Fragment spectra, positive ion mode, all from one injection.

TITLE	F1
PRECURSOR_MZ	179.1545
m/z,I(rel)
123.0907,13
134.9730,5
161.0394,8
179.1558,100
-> Ion formula probably C11H19N2+. RT 383 s.

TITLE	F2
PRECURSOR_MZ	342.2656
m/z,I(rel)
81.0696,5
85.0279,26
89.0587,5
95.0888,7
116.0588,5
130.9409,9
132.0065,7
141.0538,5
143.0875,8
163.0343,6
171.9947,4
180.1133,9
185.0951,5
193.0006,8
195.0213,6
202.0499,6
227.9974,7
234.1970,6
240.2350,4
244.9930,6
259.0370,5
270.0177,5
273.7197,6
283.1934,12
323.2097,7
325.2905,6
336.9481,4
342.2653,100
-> Ion formula probably C19H36NO4+. This scan alone may not settle the call. RT 387 s.

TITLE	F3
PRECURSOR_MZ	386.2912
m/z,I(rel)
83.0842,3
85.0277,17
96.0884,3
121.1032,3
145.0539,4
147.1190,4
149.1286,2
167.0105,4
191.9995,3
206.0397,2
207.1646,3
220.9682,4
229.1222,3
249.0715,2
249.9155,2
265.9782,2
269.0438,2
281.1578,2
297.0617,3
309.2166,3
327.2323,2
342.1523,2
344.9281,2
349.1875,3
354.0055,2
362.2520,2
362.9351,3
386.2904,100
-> Ion formula probably C21H40NO5+. This scan alone may not settle the call. RT 394 s.

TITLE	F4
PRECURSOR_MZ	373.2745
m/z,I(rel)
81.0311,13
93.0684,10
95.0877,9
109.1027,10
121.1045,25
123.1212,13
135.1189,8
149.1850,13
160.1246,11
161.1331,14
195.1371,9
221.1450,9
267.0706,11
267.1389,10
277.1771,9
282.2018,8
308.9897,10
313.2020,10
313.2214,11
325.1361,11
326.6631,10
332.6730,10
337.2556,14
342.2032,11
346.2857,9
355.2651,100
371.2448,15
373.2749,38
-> Ion formula C24H37O3+; adduct and structure open. RT 372 s.

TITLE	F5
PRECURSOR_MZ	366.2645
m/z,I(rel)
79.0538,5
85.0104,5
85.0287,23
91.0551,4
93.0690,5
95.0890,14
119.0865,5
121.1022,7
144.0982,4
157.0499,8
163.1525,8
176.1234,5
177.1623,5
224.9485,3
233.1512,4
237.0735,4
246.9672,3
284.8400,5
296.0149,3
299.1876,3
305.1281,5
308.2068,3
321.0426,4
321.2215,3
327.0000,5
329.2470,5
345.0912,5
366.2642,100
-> Ion formula C21H36NO4+; adduct and structure open. RT 391 s.

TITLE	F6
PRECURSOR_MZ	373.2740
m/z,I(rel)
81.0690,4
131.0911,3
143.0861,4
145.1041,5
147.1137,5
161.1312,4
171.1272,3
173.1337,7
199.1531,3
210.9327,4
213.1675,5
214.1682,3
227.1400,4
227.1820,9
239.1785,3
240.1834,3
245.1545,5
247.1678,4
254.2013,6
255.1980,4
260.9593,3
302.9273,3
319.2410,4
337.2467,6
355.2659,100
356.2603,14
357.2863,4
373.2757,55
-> Likely formula C24H36O3 ([M+H]+, ion C24H37O3+). (p = 0.81). RT 390 s.
Peak assignments: 373.2757 C24H37O3+ (precursor) | 355.2659 C24H35O2+ (H2O lost) | 255.1980 C15H27O3+ | 245.1545 C16H21O2+ | 173.1337 C13H17+

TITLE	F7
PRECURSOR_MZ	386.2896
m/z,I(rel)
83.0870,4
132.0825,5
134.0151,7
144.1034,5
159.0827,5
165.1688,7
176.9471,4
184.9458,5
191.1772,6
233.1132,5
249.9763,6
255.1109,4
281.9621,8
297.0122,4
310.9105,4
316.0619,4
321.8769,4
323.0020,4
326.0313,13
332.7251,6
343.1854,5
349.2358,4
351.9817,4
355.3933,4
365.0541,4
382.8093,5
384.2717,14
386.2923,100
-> Ion formula probably C21H40NO5+. This scan alone may not settle the call. RT 389 s.

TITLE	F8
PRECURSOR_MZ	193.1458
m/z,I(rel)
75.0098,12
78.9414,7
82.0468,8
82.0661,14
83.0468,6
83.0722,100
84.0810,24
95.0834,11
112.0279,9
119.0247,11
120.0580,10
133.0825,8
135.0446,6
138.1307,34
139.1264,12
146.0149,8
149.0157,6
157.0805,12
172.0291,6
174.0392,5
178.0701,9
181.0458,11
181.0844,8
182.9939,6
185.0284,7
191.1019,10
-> Fragments with one fitting formula: 84.0810 C5H10N+, 82.0661 C5H8N+. No confident formula. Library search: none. RT 386 s.

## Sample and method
Organism: Mus musculus
MS platform: maXis
Study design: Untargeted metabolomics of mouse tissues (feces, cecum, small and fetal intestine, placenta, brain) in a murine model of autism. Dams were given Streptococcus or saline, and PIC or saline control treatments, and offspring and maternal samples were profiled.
Material: placenta
Project: CalTech murine model autism study
